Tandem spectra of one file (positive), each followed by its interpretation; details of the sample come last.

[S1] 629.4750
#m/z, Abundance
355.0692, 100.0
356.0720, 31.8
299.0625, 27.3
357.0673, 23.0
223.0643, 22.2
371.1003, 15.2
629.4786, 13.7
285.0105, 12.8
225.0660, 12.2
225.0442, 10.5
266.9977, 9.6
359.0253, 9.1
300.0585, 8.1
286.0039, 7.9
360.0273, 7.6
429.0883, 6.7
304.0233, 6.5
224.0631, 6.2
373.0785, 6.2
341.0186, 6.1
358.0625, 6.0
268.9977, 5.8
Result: Reads as siloxane background ion. (p = 0.95). It comes off at 9.0 min.

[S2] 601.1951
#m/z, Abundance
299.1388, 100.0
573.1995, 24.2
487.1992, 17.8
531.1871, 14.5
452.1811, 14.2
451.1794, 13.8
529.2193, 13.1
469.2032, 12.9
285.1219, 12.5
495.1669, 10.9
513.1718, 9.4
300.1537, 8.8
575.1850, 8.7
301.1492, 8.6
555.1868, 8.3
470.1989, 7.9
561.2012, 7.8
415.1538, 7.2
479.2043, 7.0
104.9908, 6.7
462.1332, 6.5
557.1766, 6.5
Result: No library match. Formula candidates: C36H29N2O7+ (95% of fragment height). Precursor loses CO to 573.1995. It comes off at 4.9 min.

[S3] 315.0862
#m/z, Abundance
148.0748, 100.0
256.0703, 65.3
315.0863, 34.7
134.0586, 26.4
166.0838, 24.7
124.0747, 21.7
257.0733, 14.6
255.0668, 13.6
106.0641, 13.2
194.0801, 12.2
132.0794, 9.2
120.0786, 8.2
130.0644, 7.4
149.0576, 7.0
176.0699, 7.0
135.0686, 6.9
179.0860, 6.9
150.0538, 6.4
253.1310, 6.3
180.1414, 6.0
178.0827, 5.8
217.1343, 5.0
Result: Ion formula C17H15O6+; adduct and structure open. A better scan would help confirm this. It comes off at 3.8 min.

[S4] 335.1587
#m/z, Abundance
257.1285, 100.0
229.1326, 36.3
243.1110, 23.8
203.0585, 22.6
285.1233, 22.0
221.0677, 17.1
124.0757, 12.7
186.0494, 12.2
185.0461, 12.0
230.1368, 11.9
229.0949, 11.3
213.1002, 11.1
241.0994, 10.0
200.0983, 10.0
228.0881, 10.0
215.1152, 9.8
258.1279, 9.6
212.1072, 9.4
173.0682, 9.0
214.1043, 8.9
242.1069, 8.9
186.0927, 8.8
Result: Ion C17H23N2O5+, likely [M+H]+ of C17H22N2O5; structure open. A better scan would help confirm this. (p = 0.85). It comes off at 3.9 min.
Assigned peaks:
- 285.1233 C16H17N2O3+ (loss of CH6O2)
- 257.1285 C15H17N2O2+ (loss of C2H6O3)
- 243.1110 C14H15N2O2+ (loss of C3H8O3)
- 229.1326 C14H17N2O+
- 229.0949 C13H13N2O2+
- 221.0677 C14H9N2O+
- 215.1152 C13H15N2O+
- 214.1043 C10H16NO4+
- 213.1002 C13H13N2O+
- 173.0682 C10H9N2O+
- 124.0757 C7H10NO+

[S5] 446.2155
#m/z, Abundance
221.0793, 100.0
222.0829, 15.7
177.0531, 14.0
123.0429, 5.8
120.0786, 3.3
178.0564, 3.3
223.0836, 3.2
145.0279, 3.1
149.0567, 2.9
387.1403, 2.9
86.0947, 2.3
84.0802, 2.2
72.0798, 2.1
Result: Tentative composition C24H32NO7+. (p = 0.73). It comes off at 3.2 min.
Assigned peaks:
- 221.0793 C12H13O4+
- 177.0531 C10H9O3+
- 123.0429 C7H7O2+

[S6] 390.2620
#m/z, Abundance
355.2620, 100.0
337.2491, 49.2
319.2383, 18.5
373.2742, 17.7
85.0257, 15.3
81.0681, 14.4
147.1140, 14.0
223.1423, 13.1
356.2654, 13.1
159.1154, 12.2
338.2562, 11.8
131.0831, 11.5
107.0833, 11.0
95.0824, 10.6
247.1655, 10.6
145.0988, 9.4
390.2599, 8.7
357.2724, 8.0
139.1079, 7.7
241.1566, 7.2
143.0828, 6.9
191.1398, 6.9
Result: Tentative composition C23H36NO4+. Some main peaks are unassigned, so the spectrum may be mixed. It comes off at 5.6 min.

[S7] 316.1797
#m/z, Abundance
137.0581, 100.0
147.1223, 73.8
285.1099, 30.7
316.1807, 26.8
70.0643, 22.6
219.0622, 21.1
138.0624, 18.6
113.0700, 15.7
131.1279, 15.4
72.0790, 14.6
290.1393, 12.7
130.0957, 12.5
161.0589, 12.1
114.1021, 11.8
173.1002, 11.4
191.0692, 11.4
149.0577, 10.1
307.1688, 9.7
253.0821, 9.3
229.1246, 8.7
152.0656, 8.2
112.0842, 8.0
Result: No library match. Formula: undetermined. Low-mass fragments fit 147.1223 C5H15N4O+, 131.1279 C5H15N4+, 113.0700 C5H9N2O+, 72.0790 C4H10N+, 70.0643 C4H8N+. It comes off at 2.9 min.

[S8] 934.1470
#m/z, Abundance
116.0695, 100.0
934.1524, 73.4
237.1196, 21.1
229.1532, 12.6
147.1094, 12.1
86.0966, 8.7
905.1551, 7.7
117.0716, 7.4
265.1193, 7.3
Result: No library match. Formula: undetermined. Low-mass fragments fit 116.0695 C5H10NO2+, 86.0966 C5H12N+. It comes off at 4.9 min.

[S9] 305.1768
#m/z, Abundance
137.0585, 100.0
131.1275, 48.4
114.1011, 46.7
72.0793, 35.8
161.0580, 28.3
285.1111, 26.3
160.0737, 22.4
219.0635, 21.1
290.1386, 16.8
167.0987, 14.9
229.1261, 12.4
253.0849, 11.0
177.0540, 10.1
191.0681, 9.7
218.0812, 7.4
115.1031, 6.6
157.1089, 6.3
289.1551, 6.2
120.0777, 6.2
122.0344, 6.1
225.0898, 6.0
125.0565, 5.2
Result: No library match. Formula: undetermined. Low-mass fragments fit 131.1275 C5H15N4+, 72.0793 C4H10N+. It comes off at 3.0 min.

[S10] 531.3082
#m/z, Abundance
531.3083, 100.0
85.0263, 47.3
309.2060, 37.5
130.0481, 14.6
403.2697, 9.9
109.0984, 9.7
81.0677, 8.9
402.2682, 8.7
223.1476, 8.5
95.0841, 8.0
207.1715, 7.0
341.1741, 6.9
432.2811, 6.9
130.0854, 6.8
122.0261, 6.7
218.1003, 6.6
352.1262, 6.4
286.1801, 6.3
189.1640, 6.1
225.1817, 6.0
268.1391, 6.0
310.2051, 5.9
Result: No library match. Formula candidates: C26H47N2O7S+ (100% of fragment height). Precursor loses C5H7NO3 to 402.2682. It comes off at 5.2 min.

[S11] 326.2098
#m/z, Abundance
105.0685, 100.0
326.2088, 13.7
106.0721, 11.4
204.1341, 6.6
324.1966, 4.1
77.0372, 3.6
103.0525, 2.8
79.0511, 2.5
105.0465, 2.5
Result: Tentative composition C21H28NO2+. (p = 0.68). It comes off at 4.1 min.
Assigned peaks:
- 326.2088 C21H28NO2+ precursor
- 204.1341 C13H18NO+
- 105.0685 C8H9+

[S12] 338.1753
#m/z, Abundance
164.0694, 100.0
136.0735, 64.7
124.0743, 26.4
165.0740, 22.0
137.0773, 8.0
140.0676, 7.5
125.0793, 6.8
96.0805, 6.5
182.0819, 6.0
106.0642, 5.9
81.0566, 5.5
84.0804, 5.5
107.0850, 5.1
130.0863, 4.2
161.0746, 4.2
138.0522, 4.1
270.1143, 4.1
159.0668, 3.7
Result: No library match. Formula: undetermined. Low-mass fragments fit 107.0850 C8H11+, 96.0805 C6H10N+, 84.0804 C5H10N+. It comes off at 3.5 min.

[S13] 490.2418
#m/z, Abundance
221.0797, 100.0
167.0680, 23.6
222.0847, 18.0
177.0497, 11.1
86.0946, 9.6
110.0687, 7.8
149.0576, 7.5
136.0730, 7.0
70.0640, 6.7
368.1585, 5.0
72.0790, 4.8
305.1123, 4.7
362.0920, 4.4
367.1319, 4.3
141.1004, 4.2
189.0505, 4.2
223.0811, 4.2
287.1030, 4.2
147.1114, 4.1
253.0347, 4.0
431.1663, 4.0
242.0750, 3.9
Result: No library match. Formula: undetermined. Low-mass fragments fit 86.0946 C5H12N+, 70.0640 C4H8N+. It comes off at 3.5 min.

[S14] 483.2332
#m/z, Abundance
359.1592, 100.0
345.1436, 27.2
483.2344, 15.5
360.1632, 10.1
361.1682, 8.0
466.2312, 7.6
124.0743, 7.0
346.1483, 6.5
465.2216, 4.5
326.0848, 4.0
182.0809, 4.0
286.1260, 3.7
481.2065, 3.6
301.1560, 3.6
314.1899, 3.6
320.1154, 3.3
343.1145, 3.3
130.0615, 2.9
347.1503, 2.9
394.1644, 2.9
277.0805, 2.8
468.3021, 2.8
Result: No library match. Formula: undetermined. It comes off at 4.8 min.

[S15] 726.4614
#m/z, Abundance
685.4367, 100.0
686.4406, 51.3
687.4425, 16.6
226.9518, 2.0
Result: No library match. Formula candidates: C35H68NO14+ (95% of fragment height). It comes off at 11.3 min.

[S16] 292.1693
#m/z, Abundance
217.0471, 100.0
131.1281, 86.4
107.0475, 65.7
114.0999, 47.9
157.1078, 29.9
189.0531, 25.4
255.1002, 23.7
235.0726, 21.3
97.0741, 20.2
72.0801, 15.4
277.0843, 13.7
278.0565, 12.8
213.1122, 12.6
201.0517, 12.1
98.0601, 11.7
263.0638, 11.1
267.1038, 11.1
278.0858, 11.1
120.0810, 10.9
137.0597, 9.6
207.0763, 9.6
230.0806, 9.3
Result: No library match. Formula: undetermined. Low-mass fragments fit 131.1281 C5H15N4+, 114.0999 C5H12N3+, 72.0801 C4H10N+. It comes off at 3.1 min.

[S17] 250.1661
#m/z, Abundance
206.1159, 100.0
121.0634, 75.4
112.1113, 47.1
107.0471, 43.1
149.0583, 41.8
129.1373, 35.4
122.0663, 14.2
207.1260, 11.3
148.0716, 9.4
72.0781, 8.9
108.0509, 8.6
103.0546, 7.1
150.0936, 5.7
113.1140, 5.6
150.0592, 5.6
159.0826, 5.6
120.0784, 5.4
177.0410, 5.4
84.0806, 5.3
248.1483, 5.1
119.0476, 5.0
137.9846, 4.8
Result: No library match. Formula candidates: C12H20N5O+ (70% of fragment height). Low-mass fragments fit 129.1373 C7H17N2+, 112.1113 C7H14N+, 84.0806 C5H10N+. It comes off at 2.8 min.

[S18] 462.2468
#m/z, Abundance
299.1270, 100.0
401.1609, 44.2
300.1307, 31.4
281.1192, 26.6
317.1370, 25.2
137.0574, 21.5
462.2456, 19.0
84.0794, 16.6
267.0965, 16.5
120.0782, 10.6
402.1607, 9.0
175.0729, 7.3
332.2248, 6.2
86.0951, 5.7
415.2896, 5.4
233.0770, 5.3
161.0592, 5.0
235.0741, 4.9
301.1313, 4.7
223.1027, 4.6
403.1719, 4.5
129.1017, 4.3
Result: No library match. Formula: undetermined. Low-mass fragments fit 86.0951 C5H12N+, 84.0794 C5H10N+. It comes off at 3.3 min.

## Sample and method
Sample origin: Homo sapiens
Mass spectrometer: maXis
Preparation in this study: Fecal extracts analysed by C18 reversed-phase UHPLC coupled to a high-resolution Q-Exactive mass spectrometer.
This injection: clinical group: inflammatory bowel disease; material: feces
Project: IBD Severity Part 2 Human Samples
Keywords: Human, IBD, Fecal, Serum
Accession: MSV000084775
